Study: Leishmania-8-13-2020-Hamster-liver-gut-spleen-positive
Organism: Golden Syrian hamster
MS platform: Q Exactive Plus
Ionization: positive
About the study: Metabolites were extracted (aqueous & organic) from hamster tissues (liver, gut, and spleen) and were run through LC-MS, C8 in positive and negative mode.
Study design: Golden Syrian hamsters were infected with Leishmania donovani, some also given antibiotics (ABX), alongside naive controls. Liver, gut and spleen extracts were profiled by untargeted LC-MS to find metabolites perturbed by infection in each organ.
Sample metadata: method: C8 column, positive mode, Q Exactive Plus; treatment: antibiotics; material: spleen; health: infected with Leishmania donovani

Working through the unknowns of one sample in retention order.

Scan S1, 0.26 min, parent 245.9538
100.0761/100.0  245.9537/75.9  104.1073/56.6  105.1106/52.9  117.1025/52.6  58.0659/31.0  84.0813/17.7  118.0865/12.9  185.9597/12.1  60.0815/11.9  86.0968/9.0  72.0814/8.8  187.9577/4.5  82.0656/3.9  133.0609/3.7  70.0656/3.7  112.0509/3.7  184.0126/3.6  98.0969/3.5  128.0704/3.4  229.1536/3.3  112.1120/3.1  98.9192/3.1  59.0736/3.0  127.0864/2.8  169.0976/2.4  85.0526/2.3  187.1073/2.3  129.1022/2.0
No formula scored well. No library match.

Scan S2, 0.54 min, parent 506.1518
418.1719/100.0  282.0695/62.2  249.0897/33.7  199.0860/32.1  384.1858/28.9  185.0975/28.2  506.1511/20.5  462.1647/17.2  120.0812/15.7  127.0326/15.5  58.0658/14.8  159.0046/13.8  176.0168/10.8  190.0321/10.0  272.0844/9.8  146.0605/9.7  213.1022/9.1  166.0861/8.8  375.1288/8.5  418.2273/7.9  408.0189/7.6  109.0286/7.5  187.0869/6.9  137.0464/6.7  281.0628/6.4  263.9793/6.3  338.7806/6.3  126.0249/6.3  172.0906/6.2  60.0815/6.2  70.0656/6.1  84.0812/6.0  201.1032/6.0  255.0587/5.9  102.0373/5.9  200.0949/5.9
Neutral losses: CO2 to 462.1647. By mass alone: 120.0812 C8H10N+, 109.0286 C6H5O2+, 84.0812 C5H10N+, 70.0656 C4H8N+, 60.0815 C3H10N+, 58.0658 C3H8N+. Commonly read as 120.0812 (phenylalanine immonium), though other structures fit. No formula scored well. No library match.

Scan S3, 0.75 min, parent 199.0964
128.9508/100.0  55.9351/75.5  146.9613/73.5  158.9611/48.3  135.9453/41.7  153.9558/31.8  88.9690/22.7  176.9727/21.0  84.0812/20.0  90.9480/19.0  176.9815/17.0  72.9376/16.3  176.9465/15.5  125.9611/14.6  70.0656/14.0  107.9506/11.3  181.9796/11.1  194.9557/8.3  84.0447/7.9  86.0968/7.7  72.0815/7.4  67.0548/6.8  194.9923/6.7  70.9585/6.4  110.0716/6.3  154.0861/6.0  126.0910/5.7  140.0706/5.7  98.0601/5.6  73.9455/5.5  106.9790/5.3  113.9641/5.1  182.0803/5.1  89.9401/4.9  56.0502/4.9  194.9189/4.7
By mass alone: 110.0716 C5H8N3+, 70.0656 C4H8N+, 67.0548 C5H7+. No formula scored well. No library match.

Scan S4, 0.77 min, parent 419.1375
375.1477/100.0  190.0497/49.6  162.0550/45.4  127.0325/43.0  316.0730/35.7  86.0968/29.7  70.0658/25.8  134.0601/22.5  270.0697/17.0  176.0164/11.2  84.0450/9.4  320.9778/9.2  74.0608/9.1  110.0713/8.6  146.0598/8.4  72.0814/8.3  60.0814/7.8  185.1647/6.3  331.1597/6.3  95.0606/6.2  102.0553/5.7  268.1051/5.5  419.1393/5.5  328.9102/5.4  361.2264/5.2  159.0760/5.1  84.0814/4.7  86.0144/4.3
By mass alone: 110.0713 C5H8N3+, 102.0553 C4H8NO2+, 95.0606 C5H7N2+, 86.0968 C5H12N+, 84.0450 C4H6NO+, 74.0608 C3H8NO+, 72.0814 C4H10N+, 70.0658 C4H8N+, 60.0814 C3H10N+. Commonly read as 86.0968 (leucine or isoleucine immonium), 70.0658 (proline immonium), though other structures fit. Formula candidates: C19H23N4O5S+, score 0.46. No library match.

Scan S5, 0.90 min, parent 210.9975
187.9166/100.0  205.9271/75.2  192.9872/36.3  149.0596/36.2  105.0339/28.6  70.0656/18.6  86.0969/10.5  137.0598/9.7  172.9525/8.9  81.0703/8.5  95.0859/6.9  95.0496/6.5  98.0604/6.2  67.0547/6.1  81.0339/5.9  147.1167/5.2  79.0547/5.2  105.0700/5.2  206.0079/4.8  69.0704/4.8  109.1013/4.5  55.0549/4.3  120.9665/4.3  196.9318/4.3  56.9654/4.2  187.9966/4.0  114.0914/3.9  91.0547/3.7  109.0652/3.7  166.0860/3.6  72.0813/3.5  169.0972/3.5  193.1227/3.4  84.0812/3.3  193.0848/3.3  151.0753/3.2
Neutral losses: H2O to 192.9872. No formula scored well. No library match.

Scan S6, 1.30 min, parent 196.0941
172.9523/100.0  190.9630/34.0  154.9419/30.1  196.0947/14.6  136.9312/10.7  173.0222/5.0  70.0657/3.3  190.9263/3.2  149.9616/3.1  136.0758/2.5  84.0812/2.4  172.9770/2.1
Best ion formula, uncertain: C8H15NNaO3+. This spectrum alone may not be enough to confirm it. Much of the strong signal is not assigned to this ion.

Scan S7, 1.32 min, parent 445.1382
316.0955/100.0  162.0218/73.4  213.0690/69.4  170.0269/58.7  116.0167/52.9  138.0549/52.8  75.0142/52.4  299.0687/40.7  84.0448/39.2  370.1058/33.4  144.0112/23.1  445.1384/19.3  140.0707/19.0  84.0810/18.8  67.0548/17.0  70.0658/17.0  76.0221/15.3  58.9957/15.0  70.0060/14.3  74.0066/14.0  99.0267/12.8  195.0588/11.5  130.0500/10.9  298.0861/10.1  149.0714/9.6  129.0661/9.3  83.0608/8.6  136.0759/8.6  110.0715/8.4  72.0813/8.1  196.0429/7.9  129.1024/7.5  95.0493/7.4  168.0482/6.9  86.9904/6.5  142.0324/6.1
Ion C17H25N4O8S+, likely [M+H]+ of C17H24N4O8S; structure open. Likely class: Carboxylic acids and derivatives. Confidence 0.83.
Assigned peaks: 445.1384 C17H25N4O8S+ precursor | 316.0955 C12H18N3O5S+ | 298.0861 C12H16N3O4S+ | 213.0690 C9H13N2O2S+ | 196.0429 C9H10NO2S+ | 195.0588 C9H11N2OS+ | 170.0269 C7H8NO2S+ | 168.0482 C8H10NOS+ | 162.0218 C5H8NO3S+ | 149.0714 C8H9N2O+ | 144.0112 C5H6NO2S+ | 142.0324 C6H8NOS+ | 140.0707 C7H10NO2+ | 138.0549 C7H8NO2+ | 136.0759 C8H10NO+ | 130.0500 C5H8NO3+ | 129.1024 C6H13N2O+ | 129.0661 C5H9N2O2+ | 116.0167 C4H6NOS+ | 110.0715 C5H8N3+ | 99.0267 C5H7S+ | 95.0493 C6H7O+ | 86.9904 C3H3OS+ | 84.0810 C5H10N+ | 84.0448 C4H6NO+ | 83.0608 C4H7N2+ | 76.0221 C2H6NS+ | 74.0066 C2H4NS+ | 72.0813 C4H10N+ | 70.0658 C4H8N+ | 67.0548 C5H7+ | 58.9957 C2H3S+

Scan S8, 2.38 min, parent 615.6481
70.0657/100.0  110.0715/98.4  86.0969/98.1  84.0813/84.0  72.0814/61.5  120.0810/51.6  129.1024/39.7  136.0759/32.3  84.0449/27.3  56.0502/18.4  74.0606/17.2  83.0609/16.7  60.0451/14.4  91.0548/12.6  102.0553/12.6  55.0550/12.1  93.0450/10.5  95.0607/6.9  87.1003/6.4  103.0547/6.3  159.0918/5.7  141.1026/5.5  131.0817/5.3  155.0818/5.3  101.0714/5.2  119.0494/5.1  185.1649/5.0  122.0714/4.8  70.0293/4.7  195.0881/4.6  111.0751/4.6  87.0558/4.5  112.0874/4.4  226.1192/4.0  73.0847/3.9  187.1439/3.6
By mass alone: 159.0918 C10H11N2+, 155.0818 C7H11N2O2+, 141.1026 C7H13N2O+, 131.0817 C5H11N2O2+, 120.0810 C8H10N+, 110.0715 C5H8N3+, 103.0547 C8H7+, 102.0553 C4H8NO2+, 101.0714 C4H9N2O+, 95.0607 C5H7N2+, 93.0450 C5H5N2+, 91.0548 C7H7+, 86.0969 C5H12N+, 84.0813 C5H10N+, 84.0449 C4H6NO+, 83.0609 C4H7N2+, 74.0606 C3H8NO+, 72.0814 C4H10N+, 70.0657 C4H8N+, 60.0451 C2H6NO+, 56.0502 C3H6N+, 55.0550 C4H7+. Commonly read as 120.0810 (phenylalanine immonium), 110.0715 (histidine immonium), 86.0969 (leucine or isoleucine immonium), though other structures fit. No formula scored well. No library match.

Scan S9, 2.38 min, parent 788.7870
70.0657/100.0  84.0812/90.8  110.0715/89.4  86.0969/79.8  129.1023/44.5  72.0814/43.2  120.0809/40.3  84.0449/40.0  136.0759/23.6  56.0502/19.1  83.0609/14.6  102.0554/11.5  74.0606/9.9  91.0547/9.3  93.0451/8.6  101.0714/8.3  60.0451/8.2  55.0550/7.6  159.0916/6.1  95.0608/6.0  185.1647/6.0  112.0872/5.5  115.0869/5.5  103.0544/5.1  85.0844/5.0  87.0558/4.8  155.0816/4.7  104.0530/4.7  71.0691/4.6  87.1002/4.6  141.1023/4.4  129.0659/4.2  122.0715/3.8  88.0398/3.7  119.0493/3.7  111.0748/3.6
By mass alone: 159.0916 C10H11N2+, 120.0809 C8H10N+, 115.0869 C5H11N2O+, 112.0872 C5H10N3+, 110.0715 C5H8N3+, 103.0544 C8H7+, 102.0554 C4H8NO2+, 101.0714 C4H9N2O+, 95.0608 C5H7N2+, 93.0451 C5H5N2+, 91.0547 C7H7+, 86.0969 C5H12N+, 84.0812 C5H10N+, 84.0449 C4H6NO+, 83.0609 C4H7N2+, 74.0606 C3H8NO+, 72.0814 C4H10N+, 70.0657 C4H8N+, 60.0451 C2H6NO+, 56.0502 C3H6N+, 55.0550 C4H7+. Commonly read as 120.0809 (phenylalanine immonium), 110.0715 (histidine immonium), 86.0969 (leucine or isoleucine immonium), though other structures fit. No formula scored well. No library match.

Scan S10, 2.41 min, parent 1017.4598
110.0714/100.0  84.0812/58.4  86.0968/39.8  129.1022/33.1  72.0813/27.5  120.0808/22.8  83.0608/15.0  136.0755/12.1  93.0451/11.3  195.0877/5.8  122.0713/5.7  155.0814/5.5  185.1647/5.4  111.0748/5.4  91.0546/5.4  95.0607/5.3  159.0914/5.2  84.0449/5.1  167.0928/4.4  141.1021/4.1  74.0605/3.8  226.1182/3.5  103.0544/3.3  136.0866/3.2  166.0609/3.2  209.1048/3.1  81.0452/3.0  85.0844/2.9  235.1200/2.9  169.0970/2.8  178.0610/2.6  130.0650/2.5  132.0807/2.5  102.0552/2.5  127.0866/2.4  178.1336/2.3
By mass alone: 159.0914 C10H11N2+, 122.0713 C6H8N3+, 120.0808 C8H10N+, 110.0714 C5H8N3+, 95.0607 C5H7N2+, 93.0451 C5H5N2+, 91.0546 C7H7+, 86.0968 C5H12N+, 84.0812 C5H10N+, 84.0449 C4H6NO+, 83.0608 C4H7N2+, 72.0813 C4H10N+. Commonly read as 120.0808 (phenylalanine immonium), 110.0714 (histidine immonium), 86.0968 (leucine or isoleucine immonium), though other structures fit. No formula scored well. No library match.

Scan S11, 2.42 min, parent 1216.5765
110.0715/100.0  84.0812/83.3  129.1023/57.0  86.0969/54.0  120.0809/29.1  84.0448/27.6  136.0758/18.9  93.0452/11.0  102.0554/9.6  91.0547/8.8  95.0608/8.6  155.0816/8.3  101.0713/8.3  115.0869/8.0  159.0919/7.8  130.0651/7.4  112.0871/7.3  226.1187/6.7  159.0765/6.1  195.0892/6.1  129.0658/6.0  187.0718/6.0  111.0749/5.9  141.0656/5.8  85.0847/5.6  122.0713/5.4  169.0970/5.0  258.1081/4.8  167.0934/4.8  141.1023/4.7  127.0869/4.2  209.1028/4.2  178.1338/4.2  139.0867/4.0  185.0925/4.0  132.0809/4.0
By mass alone: 159.0919 C10H11N2+, 159.0765 C6H11N2O3+, 141.0656 C6H9N2O2+, 130.0651 C9H8N+, 129.0658 C5H9N2O2+, 122.0713 C6H8N3+, 120.0809 C8H10N+, 115.0869 C5H11N2O+, 112.0871 C5H10N3+, 110.0715 C5H8N3+, 102.0554 C4H8NO2+, 101.0713 C4H9N2O+, 95.0608 C5H7N2+, 93.0452 C5H5N2+, 91.0547 C7H7+, 86.0969 C5H12N+, 84.0812 C5H10N+, 84.0448 C4H6NO+. Commonly read as 120.0809 (phenylalanine immonium), 110.0715 (histidine immonium), 86.0969 (leucine or isoleucine immonium), though other structures fit. No formula scored well. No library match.

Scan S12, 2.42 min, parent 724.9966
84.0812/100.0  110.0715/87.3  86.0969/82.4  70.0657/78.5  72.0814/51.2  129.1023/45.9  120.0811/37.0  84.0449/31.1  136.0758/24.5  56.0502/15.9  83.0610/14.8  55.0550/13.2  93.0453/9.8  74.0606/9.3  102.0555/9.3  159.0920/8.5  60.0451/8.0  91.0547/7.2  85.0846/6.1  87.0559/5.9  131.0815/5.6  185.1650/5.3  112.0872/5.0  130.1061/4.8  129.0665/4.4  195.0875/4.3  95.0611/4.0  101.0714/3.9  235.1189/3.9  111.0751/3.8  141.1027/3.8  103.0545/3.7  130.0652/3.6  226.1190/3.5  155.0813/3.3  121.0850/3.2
By mass alone: 159.0920 C10H11N2+, 131.0815 C5H11N2O2+, 120.0811 C8H10N+, 110.0715 C5H8N3+, 102.0555 C4H8NO2+, 93.0453 C5H5N2+, 91.0547 C7H7+, 87.0559 C3H7N2O+, 86.0969 C5H12N+, 84.0812 C5H10N+, 84.0449 C4H6NO+, 83.0610 C4H7N2+, 74.0606 C3H8NO+, 72.0814 C4H10N+, 70.0657 C4H8N+, 60.0451 C2H6NO+, 56.0502 C3H6N+, 55.0550 C4H7+. Commonly read as 120.0811 (phenylalanine immonium), 110.0715 (histidine immonium), 86.0969 (leucine or isoleucine immonium), though other structures fit. No formula scored well. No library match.

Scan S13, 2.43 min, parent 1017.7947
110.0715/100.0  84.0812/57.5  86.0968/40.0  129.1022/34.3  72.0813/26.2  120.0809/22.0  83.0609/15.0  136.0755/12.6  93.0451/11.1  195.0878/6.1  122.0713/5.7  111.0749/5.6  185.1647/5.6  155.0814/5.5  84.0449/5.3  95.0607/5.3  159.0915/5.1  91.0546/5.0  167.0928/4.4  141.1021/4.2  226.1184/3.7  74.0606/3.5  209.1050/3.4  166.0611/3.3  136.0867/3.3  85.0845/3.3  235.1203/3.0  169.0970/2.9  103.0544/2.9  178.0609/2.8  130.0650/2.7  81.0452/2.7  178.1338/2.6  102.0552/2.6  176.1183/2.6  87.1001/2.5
By mass alone: 159.0915 C10H11N2+, 122.0713 C6H8N3+, 120.0809 C8H10N+, 110.0715 C5H8N3+, 95.0607 C5H7N2+, 93.0451 C5H5N2+, 91.0546 C7H7+, 86.0968 C5H12N+, 84.0812 C5H10N+, 84.0449 C4H6NO+, 83.0609 C4H7N2+, 72.0813 C4H10N+. Commonly read as 120.0809 (phenylalanine immonium), 110.0715 (histidine immonium), 86.0968 (leucine or isoleucine immonium), though other structures fit. No formula scored well. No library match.

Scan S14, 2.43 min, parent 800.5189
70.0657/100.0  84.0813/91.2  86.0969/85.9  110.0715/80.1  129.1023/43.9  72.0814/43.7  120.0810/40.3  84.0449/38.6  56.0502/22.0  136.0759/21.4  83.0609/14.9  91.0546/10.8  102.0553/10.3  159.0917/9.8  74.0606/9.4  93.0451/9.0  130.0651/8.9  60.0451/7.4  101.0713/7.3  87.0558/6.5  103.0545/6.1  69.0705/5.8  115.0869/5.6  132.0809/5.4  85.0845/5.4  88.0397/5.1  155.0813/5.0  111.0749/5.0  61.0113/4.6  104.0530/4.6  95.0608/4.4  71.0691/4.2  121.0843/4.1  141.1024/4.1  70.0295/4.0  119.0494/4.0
By mass alone: 159.0917 C10H11N2+, 132.0809 C9H10N+, 130.0651 C9H8N+, 120.0810 C8H10N+, 115.0869 C5H11N2O+, 110.0715 C5H8N3+, 103.0545 C8H7+, 102.0553 C4H8NO2+, 101.0713 C4H9N2O+, 93.0451 C5H5N2+, 91.0546 C7H7+, 88.0397 C3H6NO2+, 87.0558 C3H7N2O+, 86.0969 C5H12N+, 84.0813 C5H10N+, 84.0449 C4H6NO+, 83.0609 C4H7N2+, 74.0606 C3H8NO+, 72.0814 C4H10N+, 70.0657 C4H8N+, 69.0705 C5H9+, 60.0451 C2H6NO+, 56.0502 C3H6N+. Commonly read as 120.0810 (phenylalanine immonium), 110.0715 (histidine immonium), 86.0969 (leucine or isoleucine immonium), though other structures fit. No formula scored well. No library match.

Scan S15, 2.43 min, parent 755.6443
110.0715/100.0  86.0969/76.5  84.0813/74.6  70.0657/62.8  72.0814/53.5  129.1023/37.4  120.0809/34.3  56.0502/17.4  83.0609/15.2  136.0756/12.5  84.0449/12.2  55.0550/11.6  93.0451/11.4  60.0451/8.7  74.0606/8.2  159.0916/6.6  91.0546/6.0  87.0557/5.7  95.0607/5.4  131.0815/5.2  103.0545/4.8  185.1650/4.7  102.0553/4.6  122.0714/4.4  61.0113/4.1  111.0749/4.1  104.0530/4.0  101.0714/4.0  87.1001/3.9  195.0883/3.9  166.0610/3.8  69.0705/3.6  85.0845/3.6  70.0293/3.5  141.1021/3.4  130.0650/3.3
By mass alone: 159.0916 C10H11N2+, 131.0815 C5H11N2O2+, 120.0809 C8H10N+, 110.0715 C5H8N3+, 95.0607 C5H7N2+, 93.0451 C5H5N2+, 91.0546 C7H7+, 87.0557 C3H7N2O+, 86.0969 C5H12N+, 84.0813 C5H10N+, 84.0449 C4H6NO+, 83.0609 C4H7N2+, 74.0606 C3H8NO+, 72.0814 C4H10N+, 70.0657 C4H8N+, 60.0451 C2H6NO+, 56.0502 C3H6N+, 55.0550 C4H7+. Commonly read as 120.0809 (phenylalanine immonium), 110.0715 (histidine immonium), 86.0969 (leucine or isoleucine immonium), though other structures fit. No formula scored well. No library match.

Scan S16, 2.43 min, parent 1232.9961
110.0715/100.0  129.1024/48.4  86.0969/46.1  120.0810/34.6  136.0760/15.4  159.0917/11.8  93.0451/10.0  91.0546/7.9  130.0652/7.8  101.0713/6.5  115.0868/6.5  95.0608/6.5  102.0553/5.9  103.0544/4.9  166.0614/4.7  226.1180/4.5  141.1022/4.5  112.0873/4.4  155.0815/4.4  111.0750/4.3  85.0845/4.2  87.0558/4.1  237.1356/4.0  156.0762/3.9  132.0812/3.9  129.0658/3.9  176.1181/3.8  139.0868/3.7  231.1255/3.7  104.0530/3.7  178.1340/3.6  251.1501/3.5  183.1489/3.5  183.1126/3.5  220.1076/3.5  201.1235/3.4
By mass alone: 159.0917 C10H11N2+, 136.0760 C8H10NO+, 130.0652 C9H8N+, 120.0810 C8H10N+, 115.0868 C5H11N2O+, 110.0715 C5H8N3+, 102.0553 C4H8NO2+, 101.0713 C4H9N2O+, 95.0608 C5H7N2+, 93.0451 C5H5N2+, 91.0546 C7H7+, 86.0969 C5H12N+. Commonly read as 136.0760 (tyrosine immonium), 120.0810 (phenylalanine immonium), 110.0715 (histidine immonium), though other structures fit. No formula scored well. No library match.
